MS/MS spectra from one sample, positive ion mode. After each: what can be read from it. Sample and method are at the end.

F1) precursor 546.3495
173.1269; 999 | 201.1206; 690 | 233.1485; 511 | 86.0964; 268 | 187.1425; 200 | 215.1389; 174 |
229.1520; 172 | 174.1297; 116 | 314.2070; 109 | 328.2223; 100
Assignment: Best ion formula, uncertain: C25H48N5O8+. Confidence 0.56. Elutes at 3.7 min.
Ranked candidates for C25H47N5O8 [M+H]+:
- CCC(C)C(NC(=O)C(N)C(C)O)C(=O)NC(C(=O)NC(C(=O)NC(CC(C)C)C(=O)O)C(C)O)C(C)C (0.08)
- CCC(C)C(NC(=O)C(NC(=O)C(CO)NC(=O)C(NC(=O)C(N)C(C)O)C(C)CC)C(C)CC)C(=O)O (in silico) (0.03)
- something else (0.89)
Annotated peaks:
- 86.0964 = C5H12N+
- 173.1269 = C8H17N2O2+
- 187.1425 = C9H19N2O2+
- 215.1389 = C13H17N3+•
- 229.1520 = C11H21N2O3+
- 233.1485 = C10H21N2O4+

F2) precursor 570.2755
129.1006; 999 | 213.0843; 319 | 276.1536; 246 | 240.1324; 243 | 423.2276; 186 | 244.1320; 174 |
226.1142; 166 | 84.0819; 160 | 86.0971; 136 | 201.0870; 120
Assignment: Unknown. Elutes at 3.3 min.

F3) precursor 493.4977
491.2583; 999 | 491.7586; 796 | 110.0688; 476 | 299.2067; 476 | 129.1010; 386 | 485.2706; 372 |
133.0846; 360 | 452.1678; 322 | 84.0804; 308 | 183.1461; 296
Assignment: By mass alone: 84.0804 C5H10N+. Often a marker: 84.0804 (lysine or pipecolate immonium); isomers are possible. Elutes at 3.9 min.

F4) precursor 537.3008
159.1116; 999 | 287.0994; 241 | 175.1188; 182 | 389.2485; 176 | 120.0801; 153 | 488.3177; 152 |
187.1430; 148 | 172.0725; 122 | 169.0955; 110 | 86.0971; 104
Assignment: By mass alone: 120.0801 C8H10N+. Often a marker: 120.0801 (phenylalanine immonium); isomers are possible. Elutes at 3.1 min.

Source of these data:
Organism: Mus musculus
Acquired on: impact
Sample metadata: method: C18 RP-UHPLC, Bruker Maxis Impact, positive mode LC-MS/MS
